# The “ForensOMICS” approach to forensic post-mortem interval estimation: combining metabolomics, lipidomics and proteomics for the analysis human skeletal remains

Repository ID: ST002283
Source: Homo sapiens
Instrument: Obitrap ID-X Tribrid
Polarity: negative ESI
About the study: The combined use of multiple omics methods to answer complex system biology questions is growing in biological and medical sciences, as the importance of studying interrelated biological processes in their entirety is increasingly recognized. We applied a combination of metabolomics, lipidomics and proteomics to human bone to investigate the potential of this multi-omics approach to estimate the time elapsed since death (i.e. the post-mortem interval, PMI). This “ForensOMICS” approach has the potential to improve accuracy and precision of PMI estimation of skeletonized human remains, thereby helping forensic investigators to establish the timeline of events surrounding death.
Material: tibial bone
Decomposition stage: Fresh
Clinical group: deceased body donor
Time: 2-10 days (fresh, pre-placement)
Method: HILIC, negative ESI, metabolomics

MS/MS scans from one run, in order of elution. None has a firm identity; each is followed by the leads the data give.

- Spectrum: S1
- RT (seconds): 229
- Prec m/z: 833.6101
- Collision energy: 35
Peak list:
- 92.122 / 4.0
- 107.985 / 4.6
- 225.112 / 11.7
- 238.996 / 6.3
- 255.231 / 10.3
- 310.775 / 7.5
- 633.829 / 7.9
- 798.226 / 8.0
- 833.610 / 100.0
Tentative composition C49H85O10-.
Peak assignments: 833.610: C49H85O10- (precursor); 255.231: C16H31O2-; 225.112: C12H17O4-

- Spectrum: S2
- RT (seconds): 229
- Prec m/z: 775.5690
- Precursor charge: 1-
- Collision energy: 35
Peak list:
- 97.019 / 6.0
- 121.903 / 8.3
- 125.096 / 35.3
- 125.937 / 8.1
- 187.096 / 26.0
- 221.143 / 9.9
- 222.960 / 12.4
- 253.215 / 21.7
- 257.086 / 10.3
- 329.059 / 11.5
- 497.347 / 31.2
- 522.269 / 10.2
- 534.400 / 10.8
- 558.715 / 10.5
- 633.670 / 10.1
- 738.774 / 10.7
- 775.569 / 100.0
Tentative composition C46H79O9-.
Peak assignments: 775.569: C46H79O9- (precursor); 497.347: C28H49O7-; 257.086: C8H17O9-; 253.215: C16H29O2-; 187.096: C9H15O4-; 125.096: C8H13O-

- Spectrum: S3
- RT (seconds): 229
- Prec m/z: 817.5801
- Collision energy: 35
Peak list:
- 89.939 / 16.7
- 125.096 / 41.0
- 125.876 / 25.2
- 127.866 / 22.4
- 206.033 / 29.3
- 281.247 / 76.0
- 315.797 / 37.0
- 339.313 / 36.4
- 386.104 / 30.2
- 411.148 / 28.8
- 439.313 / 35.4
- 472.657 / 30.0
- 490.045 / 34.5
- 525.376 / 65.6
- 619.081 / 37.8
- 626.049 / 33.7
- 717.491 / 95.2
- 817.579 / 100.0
Composition C48H81O10-; not identified further. This scan alone may not settle the call.

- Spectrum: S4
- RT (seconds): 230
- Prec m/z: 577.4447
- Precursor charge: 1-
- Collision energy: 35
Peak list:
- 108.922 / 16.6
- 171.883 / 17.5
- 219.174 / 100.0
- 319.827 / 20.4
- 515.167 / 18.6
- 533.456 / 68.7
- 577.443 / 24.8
Mass differences fit CO2 to 533.456. Tentative formulas, best first: C35H61O6- 0.38.

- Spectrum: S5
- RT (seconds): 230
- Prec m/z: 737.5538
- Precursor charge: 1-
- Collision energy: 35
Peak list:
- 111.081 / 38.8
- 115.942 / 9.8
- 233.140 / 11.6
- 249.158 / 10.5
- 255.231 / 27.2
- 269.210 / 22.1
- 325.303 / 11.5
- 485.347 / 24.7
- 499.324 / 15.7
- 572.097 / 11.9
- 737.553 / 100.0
Tentative composition C43H77O9-.
Peak assignments: 737.553: C43H77O9- (precursor); 499.324: C27H47O8-; 485.347: C27H49O7-; 269.210: C16H29O3-; 255.231: C16H31O2-; 233.140: C11H21O5-; 111.081: C7H11O-

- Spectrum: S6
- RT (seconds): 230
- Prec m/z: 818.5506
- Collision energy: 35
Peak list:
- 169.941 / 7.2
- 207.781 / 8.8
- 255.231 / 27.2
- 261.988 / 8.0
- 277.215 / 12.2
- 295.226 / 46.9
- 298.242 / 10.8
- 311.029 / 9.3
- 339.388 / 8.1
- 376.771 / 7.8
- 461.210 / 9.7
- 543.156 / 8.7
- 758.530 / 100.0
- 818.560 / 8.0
Tentatively the lipid PC 34:2;O (C42H80NO9P, [M+HCOO]-).
Peak assignments: 818.560: C43H81NO11P- (precursor); 758.530: C41H77NO9P- loss of C2H4O2; 461.210: C18H38O11P-; 311.029: C13H12O7P-; 295.226: C18H31O3-; 277.215: C18H29O2-; 255.231: C16H31O2-

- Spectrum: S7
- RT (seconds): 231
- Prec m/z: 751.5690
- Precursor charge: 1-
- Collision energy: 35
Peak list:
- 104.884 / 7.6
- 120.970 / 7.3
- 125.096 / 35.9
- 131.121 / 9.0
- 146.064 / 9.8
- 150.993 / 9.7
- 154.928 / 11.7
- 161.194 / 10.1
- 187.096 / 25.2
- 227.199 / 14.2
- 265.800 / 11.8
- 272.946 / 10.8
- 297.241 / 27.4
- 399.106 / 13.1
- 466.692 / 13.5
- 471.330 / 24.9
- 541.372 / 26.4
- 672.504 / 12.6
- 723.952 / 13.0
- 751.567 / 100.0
Ion C44H79O9-, likely [M-H]- of C44H80O9; structure open. This scan alone may not settle the call.
Peak assignments: 751.567: C44H79O9- (precursor); 541.372: C30H53O8-; 471.330: C26H47O7-; 297.241: C18H33O3-; 227.199: C14H27O2-; 187.096: C9H15O4-; 125.096: C8H13O-

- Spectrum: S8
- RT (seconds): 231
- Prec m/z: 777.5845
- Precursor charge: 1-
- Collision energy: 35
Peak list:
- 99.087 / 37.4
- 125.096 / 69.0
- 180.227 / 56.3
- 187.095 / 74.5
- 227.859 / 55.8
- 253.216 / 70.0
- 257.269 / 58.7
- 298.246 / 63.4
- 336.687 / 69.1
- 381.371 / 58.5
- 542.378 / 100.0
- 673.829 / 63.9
Tentative composition C46H81O9-. This scan alone may not settle the call. Much of the strong signal is not assigned to this ion.

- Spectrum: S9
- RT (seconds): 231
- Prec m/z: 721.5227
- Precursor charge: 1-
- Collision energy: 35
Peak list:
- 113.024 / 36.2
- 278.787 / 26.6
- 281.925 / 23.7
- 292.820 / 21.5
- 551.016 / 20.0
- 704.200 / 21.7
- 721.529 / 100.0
Tentative composition C42H73O9-. This scan alone may not settle the call.

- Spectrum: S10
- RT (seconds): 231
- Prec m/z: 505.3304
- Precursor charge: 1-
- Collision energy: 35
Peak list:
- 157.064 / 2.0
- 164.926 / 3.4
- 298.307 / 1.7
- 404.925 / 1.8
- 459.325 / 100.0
Tentative composition C33H45O4-. This scan alone may not settle the call.
Peak assignments: 459.325: C32H43O2- loss of CH2O2

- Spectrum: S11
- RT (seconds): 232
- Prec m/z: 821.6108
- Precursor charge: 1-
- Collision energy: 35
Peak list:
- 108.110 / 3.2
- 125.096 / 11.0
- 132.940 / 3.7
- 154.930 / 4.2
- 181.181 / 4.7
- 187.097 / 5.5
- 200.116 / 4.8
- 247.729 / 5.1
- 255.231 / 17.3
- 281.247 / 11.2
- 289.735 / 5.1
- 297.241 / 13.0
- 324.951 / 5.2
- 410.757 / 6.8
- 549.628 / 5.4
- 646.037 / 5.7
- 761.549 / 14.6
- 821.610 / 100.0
Ion C48H85O10-, likely [M-H]- of C48H86O10; structure open. This scan alone may not settle the call.
Peak assignments: 821.610: C48H85O10- (precursor); 761.549: C45H77O9- loss of C3H8O; 297.241: C18H33O3-; 281.247: C18H33O2-; 255.231: C16H31O2-; 187.097: C9H15O4-; 125.096: C8H13O-

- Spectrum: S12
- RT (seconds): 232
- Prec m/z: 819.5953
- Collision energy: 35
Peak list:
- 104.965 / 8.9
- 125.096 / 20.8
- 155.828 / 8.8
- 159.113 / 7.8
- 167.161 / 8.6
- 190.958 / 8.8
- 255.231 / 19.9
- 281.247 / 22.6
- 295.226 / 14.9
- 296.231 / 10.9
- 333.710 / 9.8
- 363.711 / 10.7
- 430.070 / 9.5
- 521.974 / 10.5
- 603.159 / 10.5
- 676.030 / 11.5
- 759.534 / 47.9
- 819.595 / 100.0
Tentative composition C48H81O10-.

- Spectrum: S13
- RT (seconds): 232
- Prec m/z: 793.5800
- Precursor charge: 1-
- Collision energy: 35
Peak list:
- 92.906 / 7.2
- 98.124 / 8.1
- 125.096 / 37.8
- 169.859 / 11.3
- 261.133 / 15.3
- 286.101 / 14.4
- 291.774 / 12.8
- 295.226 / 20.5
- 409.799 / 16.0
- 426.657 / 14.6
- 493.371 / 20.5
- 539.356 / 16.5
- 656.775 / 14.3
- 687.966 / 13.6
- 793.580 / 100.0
Tentative composition C46H81O10-.
Peak assignments: 793.580: C46H81O10- (precursor); 539.356: C30H51O8-; 493.371: C26H53O8-; 295.226: C18H31O3-; 261.133: C12H21O6-; 125.096: C8H13O-

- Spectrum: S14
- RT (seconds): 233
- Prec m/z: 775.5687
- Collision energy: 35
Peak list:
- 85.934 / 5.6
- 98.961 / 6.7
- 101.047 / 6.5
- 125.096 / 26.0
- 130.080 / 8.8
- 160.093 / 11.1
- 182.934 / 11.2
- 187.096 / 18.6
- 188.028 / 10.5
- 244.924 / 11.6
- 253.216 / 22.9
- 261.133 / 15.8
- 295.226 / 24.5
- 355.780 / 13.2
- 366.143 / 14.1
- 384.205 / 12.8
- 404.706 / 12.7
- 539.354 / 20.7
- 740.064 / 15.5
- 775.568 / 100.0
Tentative composition C46H79O9-.
Peak assignments: 775.568: C46H79O9- (precursor); 539.354: C30H51O8-; 295.226: C18H31O3-; 261.133: C12H21O6-; 253.216: C16H29O2-; 187.096: C9H15O4-; 125.096: C8H13O-

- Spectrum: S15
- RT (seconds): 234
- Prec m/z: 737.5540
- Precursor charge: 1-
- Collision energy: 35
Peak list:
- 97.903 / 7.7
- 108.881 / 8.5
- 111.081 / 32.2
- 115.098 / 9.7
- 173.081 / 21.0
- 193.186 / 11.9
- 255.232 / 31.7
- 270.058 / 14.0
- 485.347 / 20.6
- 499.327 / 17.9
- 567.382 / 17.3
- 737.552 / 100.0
Tentative composition C43H77O9-.
Peak assignments: 737.552: C43H77O9- (precursor); 499.327: C27H47O8-; 485.347: C27H49O7-; 255.232: C16H31O2-; 173.081: C8H13O4-; 111.081: C7H11O-

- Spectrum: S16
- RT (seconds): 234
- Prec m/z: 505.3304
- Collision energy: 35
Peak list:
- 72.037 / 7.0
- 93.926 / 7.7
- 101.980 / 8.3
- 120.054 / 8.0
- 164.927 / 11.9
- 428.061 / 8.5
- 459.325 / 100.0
Tentative composition C33H45O4-. This scan alone may not settle the call.
Peak assignments: 459.325: C32H43O2- loss of CH2O2

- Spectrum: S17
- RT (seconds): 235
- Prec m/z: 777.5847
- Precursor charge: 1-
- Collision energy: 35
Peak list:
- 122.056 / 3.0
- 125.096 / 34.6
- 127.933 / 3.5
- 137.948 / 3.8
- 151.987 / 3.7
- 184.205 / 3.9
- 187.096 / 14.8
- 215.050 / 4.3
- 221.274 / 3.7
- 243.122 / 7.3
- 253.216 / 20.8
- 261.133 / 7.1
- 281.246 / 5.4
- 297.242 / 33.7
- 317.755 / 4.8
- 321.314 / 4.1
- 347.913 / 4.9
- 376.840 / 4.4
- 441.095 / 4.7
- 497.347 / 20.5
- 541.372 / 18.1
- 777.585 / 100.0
Tentative composition C46H81O9-.
Peak assignments: 777.585: C46H81O9- (precursor); 541.372: C30H53O8-; 497.347: C28H49O7-; 321.314: C22H41O-; 297.242: C18H33O3-; 281.246: C18H33O2-; 261.133: C12H21O6-; 253.216: C16H29O2-; 243.122: C12H19O5-; 187.096: C9H15O4-; 125.096: C8H13O-

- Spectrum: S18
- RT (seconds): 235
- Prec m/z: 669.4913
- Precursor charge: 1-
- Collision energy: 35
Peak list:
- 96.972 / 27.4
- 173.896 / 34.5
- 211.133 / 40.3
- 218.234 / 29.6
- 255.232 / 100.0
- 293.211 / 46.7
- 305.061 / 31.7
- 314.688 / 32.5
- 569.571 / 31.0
Tentative composition C38H69O9-.
Peak assignments: 293.211: C18H29O3-; 255.232: C16H31O2-; 211.133: C12H19O3-

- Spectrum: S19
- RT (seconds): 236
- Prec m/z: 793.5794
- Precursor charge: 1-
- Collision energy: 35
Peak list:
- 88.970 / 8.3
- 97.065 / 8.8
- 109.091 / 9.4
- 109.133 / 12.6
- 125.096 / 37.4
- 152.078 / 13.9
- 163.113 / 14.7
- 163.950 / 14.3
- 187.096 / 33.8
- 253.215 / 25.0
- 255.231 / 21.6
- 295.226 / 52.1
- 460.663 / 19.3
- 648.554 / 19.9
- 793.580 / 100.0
Tentative composition C46H81O10-.
Peak assignments: 793.580: C46H81O10- (precursor); 295.226: C18H31O3-; 255.231: C16H31O2-; 253.215: C16H29O2-; 187.096: C9H15O4-; 163.113: C11H15O-; 125.096: C8H13O-; 97.065: C6H9O-

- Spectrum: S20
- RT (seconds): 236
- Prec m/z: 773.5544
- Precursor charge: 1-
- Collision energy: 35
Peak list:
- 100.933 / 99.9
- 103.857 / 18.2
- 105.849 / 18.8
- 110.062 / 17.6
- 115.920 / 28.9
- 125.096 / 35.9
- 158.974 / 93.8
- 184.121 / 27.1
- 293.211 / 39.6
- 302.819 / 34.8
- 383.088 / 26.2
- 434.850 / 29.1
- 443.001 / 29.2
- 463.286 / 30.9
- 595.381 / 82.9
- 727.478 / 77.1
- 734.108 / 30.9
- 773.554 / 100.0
Composition C44H78NaO9-; not identified further. This ion alone may not settle the call. Much of the strong signal is not assigned to this ion. The spectrum may be mixed.

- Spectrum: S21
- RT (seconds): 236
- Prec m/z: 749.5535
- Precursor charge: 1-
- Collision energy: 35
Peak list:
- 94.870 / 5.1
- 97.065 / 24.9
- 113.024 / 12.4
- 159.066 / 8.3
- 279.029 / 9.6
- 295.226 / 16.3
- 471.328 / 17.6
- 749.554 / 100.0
Tentative formulas, best first: C44H77O9- 0.43; C39H77N2O11- 0.09.

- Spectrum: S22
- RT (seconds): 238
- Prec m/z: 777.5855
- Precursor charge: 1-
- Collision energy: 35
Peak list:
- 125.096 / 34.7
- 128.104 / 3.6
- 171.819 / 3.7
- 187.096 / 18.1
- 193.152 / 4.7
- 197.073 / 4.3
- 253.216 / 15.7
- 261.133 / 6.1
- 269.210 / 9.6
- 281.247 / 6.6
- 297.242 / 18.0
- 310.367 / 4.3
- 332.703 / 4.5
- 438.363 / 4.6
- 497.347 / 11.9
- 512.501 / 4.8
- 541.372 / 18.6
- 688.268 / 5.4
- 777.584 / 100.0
Tentative composition C46H81O9-.
Peak assignments: 777.584: C46H81O9- (precursor); 541.372: C30H53O8-; 497.347: C28H49O7-; 297.242: C18H33O3-; 281.247: C18H33O2-; 269.210: C16H29O3-; 261.133: C12H21O6-; 253.216: C16H29O2-; 187.096: C9H15O4-; 125.096: C8H13O-
